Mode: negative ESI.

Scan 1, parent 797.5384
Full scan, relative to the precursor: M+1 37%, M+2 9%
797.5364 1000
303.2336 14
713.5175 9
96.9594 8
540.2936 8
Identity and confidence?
Likely formula C44H79O10P ([M-H]-, ion C44H78O10P-). RT = 591 s

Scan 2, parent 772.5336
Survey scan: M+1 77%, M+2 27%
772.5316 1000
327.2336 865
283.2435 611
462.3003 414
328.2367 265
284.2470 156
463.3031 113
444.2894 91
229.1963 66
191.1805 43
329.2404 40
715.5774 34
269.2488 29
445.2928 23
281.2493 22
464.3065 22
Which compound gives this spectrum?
Tentatively the lipid PE O-40:8 (C45H76NO7P, [M-H]-). Estimated probability 0.57. RT = 623 s

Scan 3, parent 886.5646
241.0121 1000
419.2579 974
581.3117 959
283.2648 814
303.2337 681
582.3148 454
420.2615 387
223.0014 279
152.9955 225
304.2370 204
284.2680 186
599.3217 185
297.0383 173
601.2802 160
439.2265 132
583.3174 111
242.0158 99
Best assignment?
No formula scored well. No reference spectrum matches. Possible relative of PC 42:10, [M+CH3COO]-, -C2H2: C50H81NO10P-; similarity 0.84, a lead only. The spectrum may be mixed. RT = 574 s

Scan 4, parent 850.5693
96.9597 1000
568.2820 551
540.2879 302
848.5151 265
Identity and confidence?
Likely the lipid SHexCer 38:1;O3 (C44H85NO12S, [M-H]-). This scan alone may not settle the call. Estimated probability 0.75. The spectrum may be mixed. RT = 589 s

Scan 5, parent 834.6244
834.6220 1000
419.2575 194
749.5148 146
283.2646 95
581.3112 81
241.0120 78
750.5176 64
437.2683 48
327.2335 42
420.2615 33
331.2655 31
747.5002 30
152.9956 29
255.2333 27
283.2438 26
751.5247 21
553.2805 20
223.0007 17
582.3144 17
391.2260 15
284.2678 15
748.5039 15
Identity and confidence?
Tentative composition C45H89NO10P-. Estimated probability 0.66. The spectrum may be mixed. RT = 596 s

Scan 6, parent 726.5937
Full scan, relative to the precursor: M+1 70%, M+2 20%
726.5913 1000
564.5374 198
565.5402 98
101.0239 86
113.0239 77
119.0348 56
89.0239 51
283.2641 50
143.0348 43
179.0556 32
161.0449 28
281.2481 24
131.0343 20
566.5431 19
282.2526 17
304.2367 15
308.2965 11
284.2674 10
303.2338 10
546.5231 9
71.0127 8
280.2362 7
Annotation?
Losses from the precursor: C6H10O5 to 564.5374. Likely formula C42H81NO8 ([M-H]-, ion C42H80NO8-). Estimated probability 0.93. RT = 639 s

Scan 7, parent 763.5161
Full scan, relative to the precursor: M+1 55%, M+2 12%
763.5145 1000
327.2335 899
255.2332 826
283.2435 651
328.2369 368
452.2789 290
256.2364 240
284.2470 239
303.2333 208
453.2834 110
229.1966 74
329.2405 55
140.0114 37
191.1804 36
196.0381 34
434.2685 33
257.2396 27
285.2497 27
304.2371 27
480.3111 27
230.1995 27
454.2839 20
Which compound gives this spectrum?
Likely the lipid PE 38:6 (C43H74NO8P, [M-H]-). The selected precursor is its M+1 isotope peak. Estimated probability 0.88. RT = 593 s

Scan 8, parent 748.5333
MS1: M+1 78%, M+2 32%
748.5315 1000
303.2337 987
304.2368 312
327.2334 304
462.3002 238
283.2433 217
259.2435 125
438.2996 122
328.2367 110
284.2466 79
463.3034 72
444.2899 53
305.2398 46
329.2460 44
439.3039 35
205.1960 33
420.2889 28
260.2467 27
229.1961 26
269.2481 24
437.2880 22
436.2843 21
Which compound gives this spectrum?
Likely formula C43H76NO7P ([M-H]-, ion C43H75NO7P-). Estimated probability 0.97. RT = 630 s

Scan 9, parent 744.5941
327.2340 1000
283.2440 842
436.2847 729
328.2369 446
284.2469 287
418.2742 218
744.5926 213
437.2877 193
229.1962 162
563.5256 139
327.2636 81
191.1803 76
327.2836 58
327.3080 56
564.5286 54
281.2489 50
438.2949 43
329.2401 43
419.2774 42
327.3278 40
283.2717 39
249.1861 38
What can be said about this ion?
Likely the lipid HexCer 36:1;O3 (C42H81NO9, [M-H]-). The selected precursor is its M+2 isotope peak. Estimated probability 0.74. The spectrum may be mixed. RT = 624 s

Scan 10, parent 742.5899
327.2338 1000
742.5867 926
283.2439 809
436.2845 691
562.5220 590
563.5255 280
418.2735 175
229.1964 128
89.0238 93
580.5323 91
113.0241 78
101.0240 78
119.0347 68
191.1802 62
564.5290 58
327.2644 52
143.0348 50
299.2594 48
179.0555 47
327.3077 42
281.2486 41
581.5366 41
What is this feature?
Losses from the precursor: C6H12O6 to 562.5220. Likely formula C42H81NO9 ([M-H]-, ion C42H80NO9-). Estimated probability 0.85. The spectrum may be mixed. RT = 622 s

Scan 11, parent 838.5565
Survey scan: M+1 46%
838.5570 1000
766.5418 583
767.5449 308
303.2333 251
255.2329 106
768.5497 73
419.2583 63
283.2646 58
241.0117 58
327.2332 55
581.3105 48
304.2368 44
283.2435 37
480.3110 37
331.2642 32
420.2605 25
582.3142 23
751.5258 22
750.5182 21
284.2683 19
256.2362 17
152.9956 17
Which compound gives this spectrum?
Likely formula C46H82NO10P ([M-H]-, ion C46H81NO10P-). Likely class: Glycerophospholipids. This scan alone may not settle the call. Estimated probability 0.78. RT = 596 s

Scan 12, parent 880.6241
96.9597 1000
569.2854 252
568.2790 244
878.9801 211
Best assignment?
Tentatively the lipid SHexCer 40:0;O3 (C46H91NO12S, [M-H]-). Estimated probability 0.53. The spectrum may be mixed. RT = 639 s

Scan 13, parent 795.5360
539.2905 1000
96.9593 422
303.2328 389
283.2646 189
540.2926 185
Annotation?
[M-H]- of C41H80O12S; a weak lead is CCCCCCCCCCCCCCCCOCC(COC1OC(CO)C(O)C(OS(=O)(=O)O)C1O)OC(=O)CCCCCCCCCCCCCCC or something close to it. Estimated probability 0.64. The spectrum may be mixed. RT = 591 s.
Chance of each structure for C41H80O12S [M-H]-: 0.23 CCCCCCCCCCCCCCCCOCC(COC1OC(CO)C(O)C(OS(=O)(=O)O)C1O)OC(=O)CCCCCCCCCCCCCCC; 0.03 CCCCCCCCCCCCCCCCCC(=O)OC(COCCCCCCCCCCCCCC)COC1OC(CO)C(O)C(OS(=O)(=O)O)C1O; 0.74 other

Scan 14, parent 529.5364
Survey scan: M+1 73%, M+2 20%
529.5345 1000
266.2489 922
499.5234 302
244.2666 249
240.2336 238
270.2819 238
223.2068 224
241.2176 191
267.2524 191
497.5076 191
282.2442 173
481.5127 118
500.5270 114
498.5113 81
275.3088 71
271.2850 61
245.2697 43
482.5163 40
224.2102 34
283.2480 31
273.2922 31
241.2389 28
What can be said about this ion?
Losses from the precursor: CH2O to 499.5234, CH4O to 497.5076. Tentative formulas, best first: C32H69N2O3- (76% of fragment height). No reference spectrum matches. RT = 592 s

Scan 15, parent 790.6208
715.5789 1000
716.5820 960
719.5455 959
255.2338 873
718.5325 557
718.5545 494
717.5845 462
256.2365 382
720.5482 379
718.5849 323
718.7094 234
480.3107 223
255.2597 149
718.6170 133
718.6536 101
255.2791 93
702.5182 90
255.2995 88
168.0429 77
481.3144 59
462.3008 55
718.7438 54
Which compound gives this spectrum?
Likely the lipid SM 36:1;O2 (C41H83N2O6P, [M+CH3COO]-). The selected precursor is its M+1 isotope peak. Estimated probability 0.89. The spectrum may be mixed. RT = 622 s

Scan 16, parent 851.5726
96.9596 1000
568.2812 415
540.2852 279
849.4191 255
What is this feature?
Likely the lipid SHexCer 38:1;O3 (C44H85NO12S, [M-H]-). The selected precursor is its M+1 isotope peak. Estimated probability 0.73. The spectrum may be mixed. RT = 588 s

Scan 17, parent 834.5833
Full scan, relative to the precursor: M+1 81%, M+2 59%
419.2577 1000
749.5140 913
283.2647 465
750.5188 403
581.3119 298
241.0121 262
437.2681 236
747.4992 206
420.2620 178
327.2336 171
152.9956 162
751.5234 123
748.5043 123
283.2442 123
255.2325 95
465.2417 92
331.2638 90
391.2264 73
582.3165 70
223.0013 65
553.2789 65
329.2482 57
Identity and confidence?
No formula scored well. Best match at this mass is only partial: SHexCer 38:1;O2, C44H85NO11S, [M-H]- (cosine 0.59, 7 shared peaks). RT = 595 s

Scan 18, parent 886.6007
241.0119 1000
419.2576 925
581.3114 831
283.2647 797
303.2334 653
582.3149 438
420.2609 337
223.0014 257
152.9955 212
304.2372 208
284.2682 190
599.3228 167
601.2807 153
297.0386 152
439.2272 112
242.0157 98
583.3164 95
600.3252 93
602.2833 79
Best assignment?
Tentative composition C48H86O12P-. The selected precursor is its M+1 isotope peak. Estimated probability 0.60. The spectrum may be mixed. RT = 582 s

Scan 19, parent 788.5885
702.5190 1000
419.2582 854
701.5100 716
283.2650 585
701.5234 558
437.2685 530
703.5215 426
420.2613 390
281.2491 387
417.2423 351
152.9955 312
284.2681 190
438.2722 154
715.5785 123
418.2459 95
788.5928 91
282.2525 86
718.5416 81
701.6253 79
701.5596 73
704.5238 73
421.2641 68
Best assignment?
Tentative composition C43H83NO9P-. Estimated probability 0.72. The spectrum may be mixed. RT = 611 s

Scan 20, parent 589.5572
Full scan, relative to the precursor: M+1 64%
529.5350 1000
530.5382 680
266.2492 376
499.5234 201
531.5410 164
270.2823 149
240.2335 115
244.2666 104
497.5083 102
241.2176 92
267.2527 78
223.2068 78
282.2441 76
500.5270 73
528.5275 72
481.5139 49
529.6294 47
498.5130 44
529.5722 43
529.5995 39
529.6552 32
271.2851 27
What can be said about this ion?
Reads as inorganic or metal-containing ion. Estimated probability 0.80. RT = 594 s

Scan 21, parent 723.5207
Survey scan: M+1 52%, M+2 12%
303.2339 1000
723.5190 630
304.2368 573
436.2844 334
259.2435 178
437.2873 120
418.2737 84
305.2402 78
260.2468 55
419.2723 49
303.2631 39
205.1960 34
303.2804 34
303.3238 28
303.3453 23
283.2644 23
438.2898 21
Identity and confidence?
Lipid PE O-36:5 (C41H74NO7P, [M-H]-); chains and positions are not fixed. The selected precursor is its M+1 isotope peak. Estimated probability 0.91. RT = 629 s

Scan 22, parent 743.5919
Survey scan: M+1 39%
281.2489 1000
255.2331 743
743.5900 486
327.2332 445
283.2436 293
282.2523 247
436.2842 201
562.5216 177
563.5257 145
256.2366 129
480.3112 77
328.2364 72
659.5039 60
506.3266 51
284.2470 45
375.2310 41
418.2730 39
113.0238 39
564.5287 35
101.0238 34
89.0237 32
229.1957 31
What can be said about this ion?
Losses from the precursor: C6H12O6 to 563.5257. Likely the lipid HexCer 36:1;O3 (C42H81NO9, [M-H]-). The selected precursor is its M+1 isotope peak. Estimated probability 0.77. RT = 630 s
